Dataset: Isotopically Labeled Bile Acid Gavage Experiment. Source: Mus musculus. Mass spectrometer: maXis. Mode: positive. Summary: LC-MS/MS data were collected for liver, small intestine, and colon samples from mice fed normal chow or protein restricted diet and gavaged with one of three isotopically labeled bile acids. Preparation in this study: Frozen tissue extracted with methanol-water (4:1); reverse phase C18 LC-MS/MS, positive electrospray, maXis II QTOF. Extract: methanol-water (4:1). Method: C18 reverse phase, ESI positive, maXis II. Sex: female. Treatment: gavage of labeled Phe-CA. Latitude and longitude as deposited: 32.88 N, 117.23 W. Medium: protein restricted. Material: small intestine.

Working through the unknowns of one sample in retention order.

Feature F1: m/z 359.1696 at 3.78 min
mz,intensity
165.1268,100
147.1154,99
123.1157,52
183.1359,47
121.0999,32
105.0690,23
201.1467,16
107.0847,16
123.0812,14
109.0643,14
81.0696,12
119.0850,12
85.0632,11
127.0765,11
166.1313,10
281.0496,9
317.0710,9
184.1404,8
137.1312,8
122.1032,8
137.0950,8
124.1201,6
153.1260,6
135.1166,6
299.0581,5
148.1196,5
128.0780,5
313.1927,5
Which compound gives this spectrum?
Ion formula probably C17H27O8+. This spectrum alone may not be enough to confirm it. (p = 0.62).
Peaks:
201.1467 C11H21O3+
183.1359 C11H19O2+
165.1268 C11H17O+
153.1260 C10H17O+
147.1154 C11H15+
137.1312 C10H17+
137.0950 C9H13O+
135.1166 C10H15+
123.1157 C9H15+
121.0999 C9H13+
119.0850 C9H11+
109.0643 C7H9O+
107.0847 C8H11+
105.0690 C8H9+
81.0696 C6H9+

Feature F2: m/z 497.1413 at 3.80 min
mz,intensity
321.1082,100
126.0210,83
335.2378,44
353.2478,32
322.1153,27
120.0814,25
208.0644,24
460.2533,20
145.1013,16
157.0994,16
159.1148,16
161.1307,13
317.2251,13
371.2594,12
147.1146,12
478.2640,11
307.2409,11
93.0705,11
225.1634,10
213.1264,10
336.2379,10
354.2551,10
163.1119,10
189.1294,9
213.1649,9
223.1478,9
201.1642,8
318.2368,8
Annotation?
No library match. Formula: undetermined. Losses from the precursor: C6H8O6 to 321.1082.

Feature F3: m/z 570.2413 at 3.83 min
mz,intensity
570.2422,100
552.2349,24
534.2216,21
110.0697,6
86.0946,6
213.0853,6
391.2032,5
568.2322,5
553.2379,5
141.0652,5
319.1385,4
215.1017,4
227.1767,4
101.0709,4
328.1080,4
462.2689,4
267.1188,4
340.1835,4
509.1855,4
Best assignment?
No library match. Formula: undetermined. By mass alone: 141.0652 C6H9N2O2+, 101.0709 C4H9N2O+.

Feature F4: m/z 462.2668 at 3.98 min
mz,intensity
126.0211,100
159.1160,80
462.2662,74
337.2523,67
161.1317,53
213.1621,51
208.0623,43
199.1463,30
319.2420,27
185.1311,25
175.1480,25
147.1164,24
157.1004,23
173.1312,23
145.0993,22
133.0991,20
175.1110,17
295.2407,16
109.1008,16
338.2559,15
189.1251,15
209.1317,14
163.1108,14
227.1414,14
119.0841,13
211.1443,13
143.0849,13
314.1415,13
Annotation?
Ion formula probably C26H40NO4S+. Possibly formed in the source. (p = 0.64).
Peaks:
462.2662 C26H40NO4S+ precursor
319.2420 C21H35S+
314.1415 C15H24NO4S+
295.2407 C22H31+
227.1414 C16H19O+
213.1621 C16H21+
209.1317 C16H17+
208.0623 C7H14NO4S+
199.1463 C15H19+
185.1311 C14H17+
175.1480 C13H19+
175.1110 C12H15O+
173.1312 C13H17+
163.1108 C11H15O+
161.1317 C12H17+
159.1160 C12H15+
157.1004 C12H13+
147.1164 C11H15+
143.0849 C11H11+
126.0211 C2H8NO3S+
119.0841 C9H11+
109.1008 C8H13+

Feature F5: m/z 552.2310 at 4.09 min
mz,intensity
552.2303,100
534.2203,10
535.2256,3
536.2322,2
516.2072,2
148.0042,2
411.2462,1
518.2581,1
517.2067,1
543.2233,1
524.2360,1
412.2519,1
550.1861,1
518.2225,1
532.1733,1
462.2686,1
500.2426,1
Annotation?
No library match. Candidate ion formulas, none certain: C25H40NNaO9P+ (score 0.37, explains 65%). Losses from the precursor: 2 H2O to 516.2072.

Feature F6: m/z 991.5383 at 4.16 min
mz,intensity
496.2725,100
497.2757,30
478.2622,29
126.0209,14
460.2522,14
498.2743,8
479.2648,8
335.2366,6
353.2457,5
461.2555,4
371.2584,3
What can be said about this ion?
Ion formula probably C52H83N2O12S2+. Class: Steroids and steroid derivatives. Another ion of the same compound would help confirm this. (p = 0.85).
Peaks:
126.0209 C2H8NO3S+

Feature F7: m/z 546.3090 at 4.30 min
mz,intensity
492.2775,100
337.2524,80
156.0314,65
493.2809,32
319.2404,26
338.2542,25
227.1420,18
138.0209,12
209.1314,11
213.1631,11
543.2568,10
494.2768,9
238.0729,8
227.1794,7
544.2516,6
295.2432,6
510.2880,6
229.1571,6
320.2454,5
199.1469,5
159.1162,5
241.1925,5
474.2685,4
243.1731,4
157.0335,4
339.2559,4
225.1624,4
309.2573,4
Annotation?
Ion C27H48NO8S+, likely [M+H]+ of C27H47NO8S; structure open. Class: Steroids and steroid derivatives. (p = 0.97).
Candidates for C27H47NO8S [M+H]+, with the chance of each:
CC(CCC(=O)NC(CO)CS(=O)(=O)O)C1CCC2C3C(O)CC4CC(O)CCC4(C)C3CC(O)C12C: 0.45
CC(CCC(=O)NCC(O)CS(=O)(=O)O)C1CCC2C3C(O)CC4CC(O)CCC4(C)C3CC(O)C12C (in silico): 0.06
not listed: 0.49
Peaks:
494.2768 C23H44NO8S+ (loss of C4H4)
337.2524 C21H37OS+
319.2404 C24H31+
295.2432 C19H35S+
243.1731 C17H23O+
241.1925 C18H25+
238.0729 C8H16NO5S+
229.1571 C16H21O+
227.1420 C16H19O+
213.1631 C16H21+
209.1314 C16H17+
199.1469 C15H19+
159.1162 C12H15+
156.0314 C3H10NO4S+
138.0209 C3H8NO3S+

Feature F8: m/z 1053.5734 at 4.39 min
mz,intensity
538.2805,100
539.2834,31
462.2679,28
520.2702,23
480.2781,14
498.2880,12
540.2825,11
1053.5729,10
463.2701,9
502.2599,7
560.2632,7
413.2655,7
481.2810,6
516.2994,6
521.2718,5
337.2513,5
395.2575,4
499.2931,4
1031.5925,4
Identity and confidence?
The ion is C52H90N2NaO14S2+. Much of the strong signal is not assigned to this ion.

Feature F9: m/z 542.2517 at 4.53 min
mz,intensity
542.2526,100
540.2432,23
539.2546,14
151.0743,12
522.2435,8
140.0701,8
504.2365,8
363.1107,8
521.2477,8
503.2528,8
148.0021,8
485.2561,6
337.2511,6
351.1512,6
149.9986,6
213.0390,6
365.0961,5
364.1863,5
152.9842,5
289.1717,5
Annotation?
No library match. Formula: undetermined. Losses from the precursor: HF to 522.2435. By mass alone: 140.0701 C7H10NO2+.

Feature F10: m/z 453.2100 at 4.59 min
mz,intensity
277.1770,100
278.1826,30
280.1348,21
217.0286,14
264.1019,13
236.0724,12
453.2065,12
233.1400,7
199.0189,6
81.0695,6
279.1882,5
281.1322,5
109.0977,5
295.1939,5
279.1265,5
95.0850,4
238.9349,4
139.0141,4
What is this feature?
Ion formula probably C21H34NaO9+. (p = 0.76).
Peaks:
453.2065 C21H34NaO9+ precursor
95.0850 C7H11+
81.0695 C6H9+

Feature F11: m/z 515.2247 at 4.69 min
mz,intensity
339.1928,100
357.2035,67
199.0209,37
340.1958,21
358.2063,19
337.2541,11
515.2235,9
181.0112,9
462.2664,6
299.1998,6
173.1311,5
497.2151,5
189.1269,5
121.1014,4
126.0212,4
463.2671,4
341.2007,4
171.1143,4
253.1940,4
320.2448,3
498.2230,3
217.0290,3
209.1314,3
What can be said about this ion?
Ion C26H36NaO9+, likely [M+Na]+ of C26H36O9; structure open. (p = 0.84).
Candidates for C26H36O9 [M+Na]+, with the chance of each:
1-O-all-trans-4-hydroxyretinoyl-beta-glucuronic acid, CC(C=CC1=C(C)CC(O)CC1(C)C)=CC=CC(C)=CC(=O)OC1OC(C(=O)O)C(O)C(O)C1O: 0.19
not listed: 0.81
Peaks:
515.2235 C26H36NaO9+ precursor
357.2035 C22H29O4+
339.1928 C22H27O3+
299.1998 C20H27O2+
199.0209 C6H8NaO6+
189.1269 C13H17O+
181.0112 C8H5O5+
173.1311 C13H17+
121.1014 C9H13+

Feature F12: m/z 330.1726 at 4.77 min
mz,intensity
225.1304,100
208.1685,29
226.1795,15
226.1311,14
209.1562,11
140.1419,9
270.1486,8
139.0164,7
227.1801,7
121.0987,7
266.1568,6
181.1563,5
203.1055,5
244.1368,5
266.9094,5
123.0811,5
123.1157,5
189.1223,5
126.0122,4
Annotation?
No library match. Candidate ion formulas, none certain: C16H28NO4S+ (score 0.24, explains 56%). By mass alone: 140.1419 C9H18N+.

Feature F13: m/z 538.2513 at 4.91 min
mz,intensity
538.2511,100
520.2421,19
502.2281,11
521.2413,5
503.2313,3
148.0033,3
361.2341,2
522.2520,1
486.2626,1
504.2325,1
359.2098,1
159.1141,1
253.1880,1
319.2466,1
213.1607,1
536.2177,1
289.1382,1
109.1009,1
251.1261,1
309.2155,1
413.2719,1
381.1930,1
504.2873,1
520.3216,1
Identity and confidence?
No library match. Candidate ion formulas, none certain: C25H42NNaO8P+ (score 0.09, explains 64%). Losses from the precursor: 2 H2O to 502.2281.

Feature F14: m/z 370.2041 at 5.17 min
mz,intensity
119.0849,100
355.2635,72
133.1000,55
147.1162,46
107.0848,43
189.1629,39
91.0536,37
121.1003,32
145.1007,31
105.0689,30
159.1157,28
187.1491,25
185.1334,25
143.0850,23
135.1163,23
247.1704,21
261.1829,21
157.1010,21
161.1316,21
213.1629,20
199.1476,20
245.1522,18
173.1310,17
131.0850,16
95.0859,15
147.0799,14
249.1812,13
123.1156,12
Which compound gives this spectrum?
The ion is C19H32NO4S+. This scan alone may not settle the call. (p = 0.96).
Peaks:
261.1829 C17H25O2+
247.1704 C13H27O2S+
245.1522 C16H21O2+
213.1629 C16H21+
199.1476 C15H19+
189.1629 C14H21+
173.1310 C13H17+
161.1316 C12H17+
159.1157 C12H15+
157.1010 C12H13+
147.1162 C11H15+
147.0799 C10H11O+
145.1007 C11H13+
143.0850 C11H11+
135.1163 C10H15+
133.1000 C10H13+
131.0850 C10H11+
123.1156 C9H15+
121.1003 C9H13+
119.0849 C9H11+
107.0848 C8H11+
105.0689 C8H9+
95.0859 C7H11+
91.0536 C7H7+

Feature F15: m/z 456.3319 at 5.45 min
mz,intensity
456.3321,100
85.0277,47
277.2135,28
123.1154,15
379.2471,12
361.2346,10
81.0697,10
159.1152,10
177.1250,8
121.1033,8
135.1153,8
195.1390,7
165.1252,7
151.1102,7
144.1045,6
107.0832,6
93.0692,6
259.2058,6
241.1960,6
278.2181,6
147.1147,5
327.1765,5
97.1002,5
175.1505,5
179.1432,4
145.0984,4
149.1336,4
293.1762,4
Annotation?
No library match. Candidate ion formulas, none certain: C25H46NO6+ (score 0.62, explains 59%). If C25H46NO6+: main product ions: 379.2471 C22H35O5+, 361.2346 C22H33O4+, 277.2135 C18H29O2+, 159.1152 C12H15+, 151.1102 C10H15O+, 135.1153 C10H15+, 123.1154 C9H15+, 97.1002 C7H13+, 93.0692 C7H9+, 85.0277 C4H5O2+, 81.0697 C6H9+.

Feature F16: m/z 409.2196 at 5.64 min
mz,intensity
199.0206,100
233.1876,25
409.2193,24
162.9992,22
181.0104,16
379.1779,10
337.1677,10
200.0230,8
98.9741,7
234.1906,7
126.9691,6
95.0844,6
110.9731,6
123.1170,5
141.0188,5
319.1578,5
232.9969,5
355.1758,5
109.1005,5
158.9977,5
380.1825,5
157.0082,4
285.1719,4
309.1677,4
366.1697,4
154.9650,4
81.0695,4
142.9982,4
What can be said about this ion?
Ion formula probably C20H34NaO7+. (p = 0.85).
Peaks:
409.2193 C20H34NaO7+ precursor
309.1677 C17H25O5+
233.1876 C16H25O+
199.0206 C6H8NaO6+
181.0104 C6H6NaO5+
162.9992 C6H4NaO4+
123.1170 C9H15+
109.1005 C8H13+
95.0844 C7H11+

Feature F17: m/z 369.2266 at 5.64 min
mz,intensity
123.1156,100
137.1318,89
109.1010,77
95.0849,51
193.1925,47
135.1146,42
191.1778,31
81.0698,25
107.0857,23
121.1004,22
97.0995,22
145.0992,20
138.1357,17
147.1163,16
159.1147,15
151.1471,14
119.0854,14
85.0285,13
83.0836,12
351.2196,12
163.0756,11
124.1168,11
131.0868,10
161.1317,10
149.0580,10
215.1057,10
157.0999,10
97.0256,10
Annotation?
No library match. Candidate ion formulas, none certain: C20H33O6+ (score 0.85, explains 61%). If C20H33O6+: fragments: 191.1778 C14H23+, 161.1317 C12H17+, 157.0999 C12H13+, 151.1471 C11H19+, 149.0580 C9H9O2+, 147.1163 C11H15+, 137.1318 C10H17+, 123.1156 C9H15+, 121.1004 C9H13+, 119.0854 C9H11+, 109.1010 C8H13+, 107.0857 C8H11+, 95.0849 C7H11+, 85.0285 C4H5O2+, 81.0698 C6H9+. Losses from the precursor: C6H8O6 to 193.1925.

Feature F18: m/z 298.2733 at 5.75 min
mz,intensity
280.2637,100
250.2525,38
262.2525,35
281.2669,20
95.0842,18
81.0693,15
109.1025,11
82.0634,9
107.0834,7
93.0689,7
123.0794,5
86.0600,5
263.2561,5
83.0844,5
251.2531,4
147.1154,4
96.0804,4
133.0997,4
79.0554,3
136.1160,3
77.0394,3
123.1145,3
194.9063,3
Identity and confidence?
The ion is C18H36NO2+.

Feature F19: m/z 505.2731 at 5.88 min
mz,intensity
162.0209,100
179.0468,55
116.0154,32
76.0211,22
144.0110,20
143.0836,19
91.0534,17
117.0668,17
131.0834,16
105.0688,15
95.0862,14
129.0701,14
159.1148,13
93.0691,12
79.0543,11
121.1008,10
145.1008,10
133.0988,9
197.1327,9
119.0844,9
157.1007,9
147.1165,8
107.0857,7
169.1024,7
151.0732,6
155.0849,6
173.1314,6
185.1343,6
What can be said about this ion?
Ion formula probably C27H41N2O5S+. (p = 0.64).
Peaks:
185.1343 C11H21S+
179.0468 C5H11N2O3S+
173.1314 C13H17+
162.0209 C5H8NO3S+
157.1007 C12H13+
155.0849 C12H11+
147.1165 C11H15+
145.1008 C11H13+
144.0110 C5H6NO2S+
129.0701 C10H9+
121.1008 C9H13+
119.0844 C9H11+
116.0154 C4H6NOS+
107.0857 C8H11+
105.0688 C8H9+
93.0691 C7H9+
91.0534 C7H7+
79.0543 C6H7+
76.0211 C2H6NS+
